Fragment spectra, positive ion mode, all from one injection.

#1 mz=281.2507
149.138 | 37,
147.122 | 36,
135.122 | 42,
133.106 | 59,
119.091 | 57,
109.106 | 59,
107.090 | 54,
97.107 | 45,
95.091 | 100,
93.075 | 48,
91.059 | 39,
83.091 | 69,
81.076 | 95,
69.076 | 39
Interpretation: Composition C18H33O2+; not identified further. Some main peaks are unassigned, so the spectrum may be mixed. It comes off at 408 s.

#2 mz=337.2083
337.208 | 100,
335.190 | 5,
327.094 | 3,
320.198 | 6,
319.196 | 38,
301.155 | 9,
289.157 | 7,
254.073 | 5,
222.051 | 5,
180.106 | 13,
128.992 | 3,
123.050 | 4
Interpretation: Formula candidates: C15H34N2O2PS+, score 0.10. It comes off at 410 s.

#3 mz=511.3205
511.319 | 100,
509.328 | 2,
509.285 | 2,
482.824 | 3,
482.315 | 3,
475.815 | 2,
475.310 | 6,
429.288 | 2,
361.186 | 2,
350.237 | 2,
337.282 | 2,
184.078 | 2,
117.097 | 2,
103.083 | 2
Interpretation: Ion formula probably C26H49NaO6P+. Another ion of the same compound would help confirm this. It comes off at 412 s.

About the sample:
Organism: Mus musculus
Instrument: impact
Preparation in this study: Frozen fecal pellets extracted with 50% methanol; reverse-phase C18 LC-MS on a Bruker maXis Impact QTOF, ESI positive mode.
Method: LC-MS C18 positive ESI, maXis Impact
Treatment: uninfected control
Infection phase: post
Material: feces
Extract: 50% methanol
Latitude and longitude as deposited: 32.84 N, 117.26 W
Health: healthy
Time: day 49 post-infection
